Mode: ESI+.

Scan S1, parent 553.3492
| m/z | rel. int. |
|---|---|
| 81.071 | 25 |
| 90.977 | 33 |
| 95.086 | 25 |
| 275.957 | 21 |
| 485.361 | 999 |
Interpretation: Ranked ion formulas (unconfirmed): C29H49N2O8+ (score 0.36, explains 74%); C27H54O9P+ (score 0.28, explains 74%). tR 10.7 min.

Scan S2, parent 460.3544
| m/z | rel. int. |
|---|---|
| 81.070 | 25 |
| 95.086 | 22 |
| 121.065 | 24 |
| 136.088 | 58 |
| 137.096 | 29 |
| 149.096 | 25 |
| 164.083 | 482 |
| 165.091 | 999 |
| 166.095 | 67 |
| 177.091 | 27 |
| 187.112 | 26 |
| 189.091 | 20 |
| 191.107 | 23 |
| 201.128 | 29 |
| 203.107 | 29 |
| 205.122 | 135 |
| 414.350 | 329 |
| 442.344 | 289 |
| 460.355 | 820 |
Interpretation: Ranked ion formulas (unconfirmed): C27H46N3O3+ (score 0.66, explains 95%); C25H51NO4P+ (score 0.34, explains 91%). If right, neutral C27H45N3O3, [M+H]+. Assuming C27H46N3O3+: main product ions: 442.344 C27H44N3O2+, 414.350 C26H44N3O+, 205.122 C13H17O2+, 165.091 C10H13O2+. Mass differences fit H2O to 442.344, CH2O2 to 414.350. tR 10.7 min.

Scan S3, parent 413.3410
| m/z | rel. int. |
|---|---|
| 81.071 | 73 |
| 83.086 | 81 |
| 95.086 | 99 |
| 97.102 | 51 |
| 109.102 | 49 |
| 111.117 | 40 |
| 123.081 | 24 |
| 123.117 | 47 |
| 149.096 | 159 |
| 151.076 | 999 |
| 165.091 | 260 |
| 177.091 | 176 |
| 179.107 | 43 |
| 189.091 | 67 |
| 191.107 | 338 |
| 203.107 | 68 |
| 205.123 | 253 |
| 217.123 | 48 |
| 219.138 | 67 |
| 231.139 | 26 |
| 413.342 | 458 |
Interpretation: Tentatively CC(C)=CCCC(C)CCCC(C)=CCCC1(C)CCc2cc(O)c(C)c(C)c2O1 or a related isomer (C28H44O2, [M+H]+). Likely class: Prenol lipids. Estimated probability 0.52. tR 10.8 min.
Assigned peaks: 413.342 = C28H45O2+ (precursor); 217.123 = C14H17O2+ loss of C14H28; 205.123 = C13H17O2+; 203.107 = C13H15O2+; 191.107 = C12H15O2+; 189.091 = C12H13O2+; 179.107 = C11H15O2+; 177.091 = C11H13O2+; 165.091 = C10H13O2+; 151.076 = C9H11O2+; 149.096 = C10H13O+; 123.117 = C9H15+; 111.117 = C8H15+; 109.102 = C8H13+; 97.102 = C7H13+; 95.086 = C7H11+; 83.086 = C6H11+; 81.071 = C6H9+
Structure candidates for C28H44O2 [M+H]+, most likely first: CC(C)=CCCC(C)CCCC(C)=CCCC1(C)CCc2cc(O)c(C)c(C)c2O1, p=0.37; CC(=CCCC1(C)CCc2c(C)c(O)cc(C)c2O1)CCC=C(C)CCCC(C)C, p=0.20; C=CC(C(C)CCC=C(C)CCCC(C)C)C1(C)CCc2c(C)c(O)cc(C)c2O1, p=0.03; none of these, p=0.40

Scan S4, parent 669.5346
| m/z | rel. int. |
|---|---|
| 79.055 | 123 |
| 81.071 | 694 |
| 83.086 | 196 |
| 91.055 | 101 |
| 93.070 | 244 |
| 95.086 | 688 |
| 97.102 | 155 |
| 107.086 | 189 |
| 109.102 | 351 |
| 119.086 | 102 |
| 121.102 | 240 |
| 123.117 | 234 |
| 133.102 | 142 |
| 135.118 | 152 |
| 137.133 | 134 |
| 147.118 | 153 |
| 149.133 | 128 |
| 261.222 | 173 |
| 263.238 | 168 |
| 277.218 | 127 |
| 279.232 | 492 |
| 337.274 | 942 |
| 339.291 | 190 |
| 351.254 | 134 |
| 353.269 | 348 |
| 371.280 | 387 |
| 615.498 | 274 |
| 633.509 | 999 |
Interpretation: Tentative composition C39H73O8+. tR 10.8 min.
Assigned peaks: 633.509 = C39H69O6+ loss of 2 H2O; 615.498 = C39H67O5+ loss of 3 H2O; 371.280 = C21H39O5+; 353.269 = C21H37O4+; 351.254 = C21H35O4+; 339.291 = C21H39O3+; 337.274 = C21H37O3+; 279.232 = C18H31O2+; 277.218 = C18H29O2+; 263.238 = C18H31O+; 261.222 = C18H29O+; 149.133 = C11H17+; 147.118 = C11H15+; 137.133 = C10H17+; 135.118 = C10H15+; 133.102 = C10H13+; 123.117 = C9H15+; 121.102 = C9H13+; 119.086 = C9H11+; 109.102 = C8H13+; 107.086 = C8H11+; 97.102 = C7H13+; 95.086 = C7H11+; 93.070 = C7H9+; 91.055 = C7H7+; 83.086 = C6H11+; 81.071 = C6H9+; 79.055 = C6H7+

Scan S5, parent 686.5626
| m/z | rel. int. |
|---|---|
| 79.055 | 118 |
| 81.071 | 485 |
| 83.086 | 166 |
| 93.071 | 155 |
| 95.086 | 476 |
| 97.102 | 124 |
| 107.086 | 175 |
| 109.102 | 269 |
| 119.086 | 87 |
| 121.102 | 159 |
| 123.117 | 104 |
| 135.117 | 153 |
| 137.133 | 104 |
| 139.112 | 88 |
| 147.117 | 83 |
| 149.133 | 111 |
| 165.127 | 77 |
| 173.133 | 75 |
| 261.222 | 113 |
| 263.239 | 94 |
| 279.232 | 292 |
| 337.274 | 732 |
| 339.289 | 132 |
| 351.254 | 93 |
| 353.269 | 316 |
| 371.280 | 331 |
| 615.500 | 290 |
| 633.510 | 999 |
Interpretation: By mass alone: 173.133 C13H17+, 149.133 C11H17+, 147.117 C11H15+, 139.112 C9H15O+, 137.133 C10H17+, 135.117 C10H15+, 123.117 C9H15+, 121.102 C9H13+, 119.086 C9H11+, 109.102 C8H13+, 107.086 C8H11+, 97.102 C7H13+, 95.086 C7H11+, 93.071 C7H9+, 83.086 C6H11+, 81.071 C6H9+, 79.055 C6H7+. tR 10.8 min.

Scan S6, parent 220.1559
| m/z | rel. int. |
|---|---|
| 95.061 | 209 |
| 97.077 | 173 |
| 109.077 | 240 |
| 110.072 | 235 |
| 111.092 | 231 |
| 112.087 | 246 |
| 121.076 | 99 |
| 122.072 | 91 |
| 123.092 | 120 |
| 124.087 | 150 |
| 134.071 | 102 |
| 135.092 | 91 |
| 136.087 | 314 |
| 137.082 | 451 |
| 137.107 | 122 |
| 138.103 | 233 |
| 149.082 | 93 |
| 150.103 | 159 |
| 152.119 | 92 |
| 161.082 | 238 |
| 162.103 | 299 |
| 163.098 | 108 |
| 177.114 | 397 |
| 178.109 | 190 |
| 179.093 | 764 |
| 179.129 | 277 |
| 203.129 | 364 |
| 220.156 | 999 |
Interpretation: Tentative composition C11H18N5+. Estimated probability 0.52. tR 10.8 min.
Assigned peaks: 220.156 = C11H18N5+ (precursor); 203.129 = C11H15N4+ loss of NH3; 178.109 = C8H12N5+ loss of C3H6; 163.098 = C8H11N4+ loss of C3H7N; 162.103 = C9H12N3+ loss of C2H6N2; 161.082 = C8H9N4+ loss of C3H9N; 152.119 = C8H14N3+ loss of C3H4N2; 150.103 = C8H12N3+ loss of C3H6N2; 149.082 = C7H9N4+ loss of C4H9N; 138.103 = C7H12N3+ loss of C4H6N2; 137.107 = C8H13N2+ loss of C3H5N3; 137.082 = C6H9N4+ loss of C5H9N; 136.087 = C7H10N3+ loss of C4H8N2; 135.092 = C8H11N2+ loss of C3H7N3; 134.071 = C7H8N3+ loss of C4H10N2; 124.087 = C6H10N3+ loss of C5H8N2; 123.092 = C7H11N2+ loss of C4H7N3; 122.072 = C6H8N3+ loss of C5H10N2; 121.076 = C7H9N2+ loss of C4H9N3; 112.087 = C5H10N3+ loss of C6H8N2; 111.092 = C6H11N2+ loss of C5H7N3; 110.072 = C5H8N3+ loss of C6H10N2; 109.077 = C6H9N2+ loss of C5H9N3; 97.077 = C5H9N2+ loss of C6H9N3; 95.061 = C5H7N2+ loss of C6H11N3

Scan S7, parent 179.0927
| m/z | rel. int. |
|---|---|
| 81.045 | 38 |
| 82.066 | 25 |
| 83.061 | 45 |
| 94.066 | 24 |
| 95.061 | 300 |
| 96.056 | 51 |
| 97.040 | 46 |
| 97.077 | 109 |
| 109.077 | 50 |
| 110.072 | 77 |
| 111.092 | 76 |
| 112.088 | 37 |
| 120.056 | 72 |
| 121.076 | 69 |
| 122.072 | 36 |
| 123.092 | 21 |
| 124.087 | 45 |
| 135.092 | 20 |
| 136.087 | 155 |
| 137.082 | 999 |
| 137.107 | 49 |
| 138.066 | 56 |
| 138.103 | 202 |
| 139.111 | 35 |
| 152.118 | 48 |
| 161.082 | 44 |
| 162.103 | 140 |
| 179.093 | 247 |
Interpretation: Likely formula C8H10N4O ([M+H]+, ion C8H11N4O+). Estimated probability 0.81. tR 10.8 min.
Assigned peaks: 179.093 = C8H11N4O+ (precursor); 161.082 = C8H9N4+ loss of H2O; 138.066 = C6H8N3O+ loss of C2H3N; 137.082 = C6H9N4+ loss of C2H2O; 136.087 = C7H10N3+ loss of HNCO; 124.087 = C6H10N3+ loss of C2HNO; 121.076 = C7H9N2+ loss of CH2N2O; 120.056 = C6H6N3+ loss of C2H5NO; 111.092 = C6H11N2+ loss of C2N2O; 110.072 = C5H8N3+ loss of C3H3NO; 109.077 = C6H9N2+ loss of C2H2N2O; 97.077 = C5H9N2+ loss of C3H2N2O; 97.040 = C4H5N2O+ loss of C4H6N2; 96.056 = C4H6N3+ loss of C4H5NO; 95.061 = C5H7N2+ loss of C3H4N2O; 83.061 = C4H7N2+ loss of C4H4N2O

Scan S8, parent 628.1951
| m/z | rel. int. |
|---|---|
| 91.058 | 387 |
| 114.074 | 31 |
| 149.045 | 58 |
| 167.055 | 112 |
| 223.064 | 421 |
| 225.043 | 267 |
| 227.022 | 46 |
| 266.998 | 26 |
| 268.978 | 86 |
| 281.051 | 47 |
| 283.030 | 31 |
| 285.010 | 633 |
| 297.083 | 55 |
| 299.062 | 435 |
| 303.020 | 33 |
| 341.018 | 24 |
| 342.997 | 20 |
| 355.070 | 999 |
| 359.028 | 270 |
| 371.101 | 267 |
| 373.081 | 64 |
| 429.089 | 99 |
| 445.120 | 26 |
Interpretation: Likely siloxane background ion. Estimated probability 0.95. tR 10.8 min.

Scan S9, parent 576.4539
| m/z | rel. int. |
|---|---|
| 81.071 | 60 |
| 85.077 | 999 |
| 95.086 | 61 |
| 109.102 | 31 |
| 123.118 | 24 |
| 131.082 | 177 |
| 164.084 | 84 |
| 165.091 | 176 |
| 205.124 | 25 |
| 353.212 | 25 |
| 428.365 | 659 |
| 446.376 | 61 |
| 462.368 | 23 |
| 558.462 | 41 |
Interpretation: By mass alone: 131.082 C5H11N2O2+, 95.086 C7H11+, 85.077 C4H9N2+, 81.071 C6H9+. tR 10.9 min.

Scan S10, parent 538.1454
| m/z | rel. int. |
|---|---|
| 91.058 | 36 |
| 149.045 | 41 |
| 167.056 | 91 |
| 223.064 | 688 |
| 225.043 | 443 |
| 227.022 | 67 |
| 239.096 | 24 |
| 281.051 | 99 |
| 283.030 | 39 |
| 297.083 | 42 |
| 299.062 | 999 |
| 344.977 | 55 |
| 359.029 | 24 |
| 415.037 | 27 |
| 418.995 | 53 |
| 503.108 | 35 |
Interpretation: Likely siloxane background ion. Estimated probability 0.95. tR 10.9 min.

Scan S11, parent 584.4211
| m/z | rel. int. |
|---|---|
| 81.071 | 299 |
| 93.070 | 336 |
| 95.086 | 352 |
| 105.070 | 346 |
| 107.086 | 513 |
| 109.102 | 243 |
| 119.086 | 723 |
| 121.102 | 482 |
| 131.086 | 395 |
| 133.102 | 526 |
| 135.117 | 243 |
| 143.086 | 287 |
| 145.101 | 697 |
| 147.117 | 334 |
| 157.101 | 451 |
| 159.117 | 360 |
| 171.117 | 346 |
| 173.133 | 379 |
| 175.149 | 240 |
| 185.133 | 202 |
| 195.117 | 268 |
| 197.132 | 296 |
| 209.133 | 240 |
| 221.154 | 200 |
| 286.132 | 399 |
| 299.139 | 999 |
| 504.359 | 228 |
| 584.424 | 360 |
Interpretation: By mass alone: 173.133 C13H17+, 171.117 C13H15+, 159.117 C12H15+, 157.101 C12H13+, 147.117 C11H15+, 145.101 C11H13+, 143.086 C11H11+, 135.117 C10H15+, 133.102 C10H13+, 131.086 C10H11+, 121.102 C9H13+, 119.086 C9H11+, 109.102 C8H13+, 107.086 C8H11+, 105.070 C8H9+, 95.086 C7H11+, 93.070 C7H9+, 81.071 C6H9+. tR 11.0 min.

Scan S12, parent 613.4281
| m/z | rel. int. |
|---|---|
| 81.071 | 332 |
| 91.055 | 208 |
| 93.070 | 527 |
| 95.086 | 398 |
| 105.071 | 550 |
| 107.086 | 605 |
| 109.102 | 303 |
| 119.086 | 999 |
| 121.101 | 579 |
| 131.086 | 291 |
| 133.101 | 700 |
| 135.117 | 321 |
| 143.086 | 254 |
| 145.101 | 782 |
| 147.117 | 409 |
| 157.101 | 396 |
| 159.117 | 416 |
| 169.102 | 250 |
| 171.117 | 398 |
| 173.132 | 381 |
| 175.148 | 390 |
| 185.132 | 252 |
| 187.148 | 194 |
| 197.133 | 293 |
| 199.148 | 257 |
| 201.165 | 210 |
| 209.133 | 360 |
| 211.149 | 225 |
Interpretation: Tentative composition C41H57O4+. Estimated probability 0.72. tR 11.0 min.
Assigned peaks: 211.149 = C16H19+; 209.133 = C16H17+; 201.165 = C15H21+; 199.148 = C15H19+; 197.133 = C15H17+; 187.148 = C14H19+; 185.132 = C14H17+; 175.148 = C13H19+; 173.132 = C13H17+; 171.117 = C13H15+; 169.102 = C13H13+; 159.117 = C12H15+; 157.101 = C12H13+; 147.117 = C11H15+; 145.101 = C11H13+; 143.086 = C11H11+; 135.117 = C10H15+; 133.101 = C10H13+; 131.086 = C10H11+; 121.101 = C9H13+; 119.086 = C9H11+; 109.102 = C8H13+; 107.086 = C8H11+; 105.071 = C8H9+; 95.086 = C7H11+; 93.070 = C7H9+; 91.055 = C7H7+; 81.071 = C6H9+

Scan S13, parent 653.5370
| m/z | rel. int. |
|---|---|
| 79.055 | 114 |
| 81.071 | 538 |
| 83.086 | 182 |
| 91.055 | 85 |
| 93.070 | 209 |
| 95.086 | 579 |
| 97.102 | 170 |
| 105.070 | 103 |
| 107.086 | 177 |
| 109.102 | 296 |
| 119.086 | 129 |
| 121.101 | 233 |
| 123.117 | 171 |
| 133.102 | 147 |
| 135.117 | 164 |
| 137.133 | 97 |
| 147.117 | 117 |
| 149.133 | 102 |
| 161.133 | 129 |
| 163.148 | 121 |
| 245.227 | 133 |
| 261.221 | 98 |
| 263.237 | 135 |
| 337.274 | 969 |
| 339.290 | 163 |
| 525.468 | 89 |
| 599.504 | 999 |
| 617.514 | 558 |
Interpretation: Tentative composition C39H73O7+. tR 11.0 min.
Assigned peaks: 617.514 = C39H69O5+ loss of 2 H2O; 599.504 = C39H67O4+ loss of 3 H2O; 525.468 = C36H61O2+ loss of C3H12O5; 339.290 = C21H39O3+; 337.274 = C21H37O3+; 263.237 = C18H31O+; 261.221 = C18H29O+; 245.227 = C18H29+; 163.148 = C12H19+; 161.133 = C12H17+; 149.133 = C11H17+; 147.117 = C11H15+; 137.133 = C10H17+; 135.117 = C10H15+; 133.102 = C10H13+; 123.117 = C9H15+; 121.101 = C9H13+; 119.086 = C9H11+; 109.102 = C8H13+; 107.086 = C8H11+; 105.070 = C8H9+; 97.102 = C7H13+; 95.086 = C7H11+; 93.070 = C7H9+; 91.055 = C7H7+; 83.086 = C6H11+; 81.071 = C6H9+; 79.055 = C6H7+

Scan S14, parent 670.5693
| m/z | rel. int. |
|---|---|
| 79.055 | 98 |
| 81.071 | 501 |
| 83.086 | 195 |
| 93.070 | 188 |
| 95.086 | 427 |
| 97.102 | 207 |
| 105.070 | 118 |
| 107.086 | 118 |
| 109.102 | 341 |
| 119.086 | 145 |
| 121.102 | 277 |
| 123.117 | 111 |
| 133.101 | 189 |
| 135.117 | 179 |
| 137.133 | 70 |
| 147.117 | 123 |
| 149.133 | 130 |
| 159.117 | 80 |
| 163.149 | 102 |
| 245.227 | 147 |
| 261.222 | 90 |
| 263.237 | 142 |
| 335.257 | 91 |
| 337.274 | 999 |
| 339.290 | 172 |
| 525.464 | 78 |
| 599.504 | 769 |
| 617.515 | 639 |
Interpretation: By mass alone: 163.149 C12H19+, 159.117 C12H15+, 149.133 C11H17+, 147.117 C11H15+, 137.133 C10H17+, 135.117 C10H15+, 133.101 C10H13+, 123.117 C9H15+, 121.102 C9H13+, 119.086 C9H11+, 109.102 C8H13+, 107.086 C8H11+, 105.070 C8H9+, 97.102 C7H13+, 95.086 C7H11+, 93.070 C7H9+, 83.086 C6H11+, 81.071 C6H9+, 79.055 C6H7+. tR 11.0 min.

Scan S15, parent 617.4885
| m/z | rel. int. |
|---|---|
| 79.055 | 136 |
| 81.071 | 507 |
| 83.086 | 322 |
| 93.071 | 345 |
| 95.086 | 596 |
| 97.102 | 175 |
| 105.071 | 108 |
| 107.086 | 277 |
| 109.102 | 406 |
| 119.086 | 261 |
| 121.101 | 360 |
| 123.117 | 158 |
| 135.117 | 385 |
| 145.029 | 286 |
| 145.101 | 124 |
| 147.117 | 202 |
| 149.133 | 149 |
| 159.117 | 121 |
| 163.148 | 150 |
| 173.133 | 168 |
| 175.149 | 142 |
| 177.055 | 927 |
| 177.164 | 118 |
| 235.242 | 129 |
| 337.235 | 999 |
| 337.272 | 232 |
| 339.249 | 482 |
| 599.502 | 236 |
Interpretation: By mass alone: 173.133 C13H17+, 163.148 C12H19+, 159.117 C12H15+, 149.133 C11H17+, 147.117 C11H15+, 135.117 C10H15+, 123.117 C9H15+, 121.101 C9H13+, 119.086 C9H11+, 109.102 C8H13+, 107.086 C8H11+, 105.071 C8H9+, 97.102 C7H13+, 95.086 C7H11+, 93.071 C7H9+, 83.086 C6H11+, 81.071 C6H9+, 79.055 C6H7+. tR 11.0 min.

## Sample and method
Acquired on: Q Exactive
Sample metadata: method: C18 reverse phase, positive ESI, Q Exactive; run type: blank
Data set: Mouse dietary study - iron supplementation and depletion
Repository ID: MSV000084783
